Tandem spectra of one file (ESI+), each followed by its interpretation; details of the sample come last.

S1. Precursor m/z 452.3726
417.3358 39 C27H45O3+ loss of H2O + NH3
399.3253 67 C27H43O2+ loss of 2 H2O + NH3
382.3200 11
381.3154 100 C27H41O+ loss of H9NO3
363.3038 11 C27H39+ loss of H11NO4
325.2545 9
299.2348 11
281.2256 9
251.1788 36
183.1165 10 C14H15+
169.1010 23 C13H13+
147.1166 15 C11H15+
145.1011 32 C11H13+
107.0850 10 C8H11+
105.0702 9 C8H9+
95.0855 23 C7H11+
83.0856 11 C6H11+
69.0701 11 C5H9+
Annotation: Ion C27H50NO4+, likely [M+NH4]+ of C27H46O4; structure open. Class: Steroids and steroid derivatives. Confidence 0.87. Retention time: 337 s.
Structure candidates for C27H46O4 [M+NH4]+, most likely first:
  CC(CO)CCCC(C)C1CCC2C3C(O)C=C4CC(O)CCC4(C)C3CC(O)C12C (0.08)
  5-Cholestene-3beta,7alpha,12alpha,25-tetrol, CC(CCCC(C)(C)O)C1CCC2C3C(O)C=C4CC(O)CCC4(C)C3CC(O)C12C (0.05)
  none of these (0.87)

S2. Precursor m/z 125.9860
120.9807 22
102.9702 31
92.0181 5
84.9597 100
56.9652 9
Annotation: Reads as calcium adduct ion (CaC3H4NO2+). Confidence 0.65. Retention time: 337 s.

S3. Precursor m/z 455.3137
455.3132 100 precursor
283.2260 15 C17H31O3+
201.1633 4 C15H21+
175.1479 4 C13H19+
149.0964 6 C10H13O+
147.1163 6 C11H15+
145.1012 5 C11H13+
135.1162 6 C10H15+
133.1008 5 C10H13+
123.1162 4 C9H15+
121.1011 7 C9H13+
119.0854 6 C9H11+
109.1010 14 C8H13+
107.0855 5 C8H11+
105.0695 5 C8H9+
95.0854 5 C7H11+
93.0698 4 C7H9+
81.0699 7 C6H9+
Annotation: Best ion formula, uncertain: C27H44NaO4+. A better scan would help confirm this. Confidence 0.81. Retention time: 338 s.

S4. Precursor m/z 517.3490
517.3500 100 precursor
500.3422 1
499.3381 9 C29H48NaO5+ loss of H2O
463.4305 1
455.3506 6 C28H48NaO3+ loss of CH2O3
449.2571 2
373.2351 2 C21H34NaO4+
359.2172 1
329.2085 3 C19H30NaO3+
316.9498 1
187.1125 1 C13H15O+
149.0964 1 C10H13O+
141.0799 1
98.9632 1
97.8654 1
60.9553 1
Annotation: Best ion formula, uncertain: C29H50NaO6+. Confidence 0.75. Retention time: 339 s.
Structure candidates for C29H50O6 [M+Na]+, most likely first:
  28-homobrassinolide, CCC(C(C)C)C(O)C(O)C(C)C1CCC2C3COC(=O)C4CC(O)C(O)CC4(C)C3CCC12C (0.30)
  none of these (0.70)

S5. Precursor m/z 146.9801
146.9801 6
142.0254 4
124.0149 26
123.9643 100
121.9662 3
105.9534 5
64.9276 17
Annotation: Reads as inorganic or metal-containing ion. A better scan would help confirm this. Confidence 0.78. Retention time: 339 s.

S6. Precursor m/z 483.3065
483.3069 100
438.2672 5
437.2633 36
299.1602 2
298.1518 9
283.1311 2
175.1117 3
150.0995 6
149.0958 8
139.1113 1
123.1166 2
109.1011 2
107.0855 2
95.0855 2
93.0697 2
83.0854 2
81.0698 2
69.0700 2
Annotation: Best ion formula, uncertain: C28H44NaO5+. This ion alone may not settle the call. Retention time: 340 s.

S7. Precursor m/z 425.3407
425.3448 44 precursor
407.2910 8
374.3718 7
357.1956 22
339.1847 12
321.1711 7
287.2000 43 C19H27O2+
269.1887 8 C19H25O+
259.2068 8 C18H27O+
189.1270 73 C13H17O+
175.1121 18 C12H15O+
159.1165 9 C12H15+
149.0961 100 C10H13O+
135.1172 8 C10H15+
109.1013 9 C8H13+
107.0855 11 C8H11+
95.0855 26 C7H11+
81.0699 20 C6H9+
Annotation: [M+H]+ of C29H44O2; best candidate, uncertain: alpha-Tocotrienol, CC(C)=CCCC(C)=CCCC(C)=CCCC1(C)CCc2c(C)c(O)c(C)c(C)c2O1. Class: Prenol lipids. Confidence 0.61. Retention time: 341 s.
Structure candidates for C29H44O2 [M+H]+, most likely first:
  alpha-Tocotrienol, CC(C)=CCCC(C)=CCCC(C)=CCCC1(C)CCc2c(C)c(O)c(C)c(C)c2O1 (0.61)
  none of these (0.39)

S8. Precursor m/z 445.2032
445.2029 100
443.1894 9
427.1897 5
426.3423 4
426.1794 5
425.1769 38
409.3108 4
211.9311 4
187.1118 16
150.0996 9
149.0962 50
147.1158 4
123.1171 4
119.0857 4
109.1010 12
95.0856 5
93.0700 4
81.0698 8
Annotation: Low-mass fragments fit 149.0962 C10H13O+, 123.1171 C9H15+, 119.0857 C9H11+, 109.1010 C8H13+, 95.0856 C7H11+, 93.0700 C7H9+, 81.0698 C6H9+. Formula candidates: C25H33O5S+, score 0.23; C19H34NaO10+, score 0.19. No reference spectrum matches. Retention time: 345 s.

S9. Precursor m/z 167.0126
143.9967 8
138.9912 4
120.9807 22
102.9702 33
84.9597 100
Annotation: Reads as inorganic or metal-containing ion. Confidence 0.80. Retention time: 345 s.

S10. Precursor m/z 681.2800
681.2803 39 precursor
588.2465 7
587.2393 43 C33H35N2O8+ loss of C6H6O
575.2386 35 C32H35N2O8+
557.1989 20
556.1968 100 C32H30NO8+
462.1548 57 C26H24NO7+
451.1584 9
450.1546 77 C25H24NO7+
436.1396 25 C24H22NO7+
418.1277 8 C24H20NO6+
342.0973 93 C18H16NO6+
330.0969 49 C17H16NO6+
324.0865 11 C18H14NO5+
282.0757 17 C16H12NO4+
147.0439 8 C9H7O2+
126.0911 8 C7H12NO+
83.0856 7 C6H11+
Annotation: Best ion formula, uncertain: C39H41N2O9+. Confidence 0.66. Retention time: 347 s.

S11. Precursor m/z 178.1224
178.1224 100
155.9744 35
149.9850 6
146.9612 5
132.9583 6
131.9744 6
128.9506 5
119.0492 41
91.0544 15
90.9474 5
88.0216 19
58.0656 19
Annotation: Ion formula C11H16NO+; adduct and structure open. Retention time: 348 s.

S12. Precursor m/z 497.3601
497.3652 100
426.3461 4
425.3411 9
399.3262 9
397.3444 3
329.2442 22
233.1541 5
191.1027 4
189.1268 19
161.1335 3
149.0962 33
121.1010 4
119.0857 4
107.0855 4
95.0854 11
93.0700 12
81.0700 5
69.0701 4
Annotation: Low-mass fragments fit 149.0962 C10H13O+, 121.1010 C9H13+, 119.0857 C9H11+, 107.0855 C8H11+, 95.0854 C7H11+, 93.0700 C7H9+, 81.0700 C6H9+, 69.0701 C5H9+. Formula candidates: C30H50NaO4+, score 0.20. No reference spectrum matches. Retention time: 349 s.

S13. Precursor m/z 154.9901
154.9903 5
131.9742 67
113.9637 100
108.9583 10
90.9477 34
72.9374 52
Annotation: Reads as inorganic or metal-containing ion. Confidence 0.80. Retention time: 352 s.

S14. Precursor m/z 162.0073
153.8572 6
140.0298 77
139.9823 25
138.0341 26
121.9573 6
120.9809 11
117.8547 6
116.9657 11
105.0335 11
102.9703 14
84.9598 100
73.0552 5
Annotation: Reads as inorganic or metal-containing ion. Confidence 0.80. Retention time: 352 s.

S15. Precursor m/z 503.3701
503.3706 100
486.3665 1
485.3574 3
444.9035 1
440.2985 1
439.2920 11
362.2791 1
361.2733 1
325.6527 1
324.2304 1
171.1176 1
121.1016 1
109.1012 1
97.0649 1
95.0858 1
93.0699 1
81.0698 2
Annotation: Best ion formula, uncertain: C29H52NaO5+. A better scan would help confirm this. Retention time: 353 s.

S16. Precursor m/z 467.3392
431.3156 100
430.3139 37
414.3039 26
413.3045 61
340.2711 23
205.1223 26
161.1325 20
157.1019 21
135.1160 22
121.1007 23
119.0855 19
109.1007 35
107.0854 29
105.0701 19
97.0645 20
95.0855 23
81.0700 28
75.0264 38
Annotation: Best ion formula, uncertain: C27H48NO3S+. The selected precursor is its M+1 isotope peak. Confidence 0.66. Retention time: 353 s.

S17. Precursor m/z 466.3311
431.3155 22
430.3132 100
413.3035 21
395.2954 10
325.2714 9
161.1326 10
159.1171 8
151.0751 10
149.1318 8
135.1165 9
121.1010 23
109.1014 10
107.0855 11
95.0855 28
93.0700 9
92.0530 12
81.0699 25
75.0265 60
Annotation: Low-mass fragments fit 161.1326 C12H17+, 159.1171 C12H15+, 149.1318 C11H17+, 135.1165 C10H15+, 121.1010 C9H13+, 109.1014 C8H13+, 107.0855 C8H11+, 95.0855 C7H11+, 93.0700 C7H9+, 81.0699 C6H9+. No formula scored well. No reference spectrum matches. Retention time: 355 s.

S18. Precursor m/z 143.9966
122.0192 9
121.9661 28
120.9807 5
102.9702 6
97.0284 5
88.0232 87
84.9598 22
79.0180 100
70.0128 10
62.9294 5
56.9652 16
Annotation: Low-mass fragments fit 97.0284 C5H5O2+, 79.0180 C5H3O+. No formula scored well. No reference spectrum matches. Retention time: 355 s.

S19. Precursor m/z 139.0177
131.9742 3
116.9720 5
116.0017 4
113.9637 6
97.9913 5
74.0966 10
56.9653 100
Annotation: Reads as inorganic or metal-containing ion. Confidence 0.80. Retention time: 357 s.

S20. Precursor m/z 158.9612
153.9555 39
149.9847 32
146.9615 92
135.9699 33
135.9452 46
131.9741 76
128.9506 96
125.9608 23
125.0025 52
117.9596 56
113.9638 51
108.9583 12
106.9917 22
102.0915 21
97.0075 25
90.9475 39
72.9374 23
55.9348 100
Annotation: Reads as inorganic or metal-containing ion. Confidence 0.80. Retention time: 357 s.

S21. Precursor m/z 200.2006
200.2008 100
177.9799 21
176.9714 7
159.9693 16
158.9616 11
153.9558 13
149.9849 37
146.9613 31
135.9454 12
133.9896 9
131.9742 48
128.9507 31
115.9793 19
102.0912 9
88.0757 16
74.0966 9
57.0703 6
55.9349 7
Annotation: Ion formula C12H26NO+; adduct and structure open. A better scan would help confirm this. Some main peaks are unassigned, so the spectrum may be mixed. Retention time: 357 s.

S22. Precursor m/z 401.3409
401.3384 21 precursor
384.3341 14
383.3320 98 C27H43O+ loss of H2O
255.2101 15 C19H27+
253.1948 13
227.1795 10 C17H23+
213.1636 13 C16H21+
161.1320 10 C12H17+
159.1169 14 C12H15+
147.1167 13 C11H15+
145.1012 18 C11H13+
135.1168 13 C10H15+
115.0365 100
109.1012 16 C8H13+
107.0856 17 C8H11+
95.0855 21 C7H11+
81.0700 15 C6H9+
69.0702 11 C5H9+
Annotation: Ion formula C27H45O2+; adduct and structure open. Class: Steroids and steroid derivatives. Confidence 1.00. Retention time: 358 s.

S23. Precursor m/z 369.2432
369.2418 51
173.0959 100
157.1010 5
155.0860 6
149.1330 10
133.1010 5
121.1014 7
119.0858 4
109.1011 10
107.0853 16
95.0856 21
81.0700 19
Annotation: Formula candidates: C24H33O3+, score 0.62. If C24H33O3+: fragments: 173.0959 C12H13O+, 157.1010 C12H13+, 155.0860 C12H11+, 149.1330 C11H17+, 133.1010 C10H13+, 121.1014 C9H13+, 119.0858 C9H11+, 109.1011 C8H13+, 107.0853 C8H11+, 95.0856 C7H11+, 81.0700 C6H9+. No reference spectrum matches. Retention time: 360 s.

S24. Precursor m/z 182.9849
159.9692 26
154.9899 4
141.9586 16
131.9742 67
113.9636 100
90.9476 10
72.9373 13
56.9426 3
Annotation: Reads as inorganic or metal-containing ion. Confidence 0.80. Retention time: 361 s.

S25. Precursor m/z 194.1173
194.1175 100 precursor
135.0440 52 C8H7O2+ loss of C3H9N
58.0655 15 C3H8N+
Annotation: [M]+ of C11H16NO2; best candidate, uncertain: (4-carboxyphenyl)methyl-trimethylazanium, C[N+](C)(C)Cc1ccc(C(=O)O)cc1. Confidence 0.58. Retention time: 361 s.
Structure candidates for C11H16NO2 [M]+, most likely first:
  (4-carboxyphenyl)methyl-trimethylazanium, C[N+](C)(C)Cc1ccc(C(=O)O)cc1 (0.58)
  (3-carboxyphenyl)methyl-trimethylazanium, C[N+](C)(C)Cc1cccc(C(=O)O)c1 (0.06)
  none of these (0.36)

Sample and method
Source: Rattus norvegicus
MS platform: maXis
This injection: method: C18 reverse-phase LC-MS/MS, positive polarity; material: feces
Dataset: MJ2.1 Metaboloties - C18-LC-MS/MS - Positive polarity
Keywords: MJ2.1 metabolites
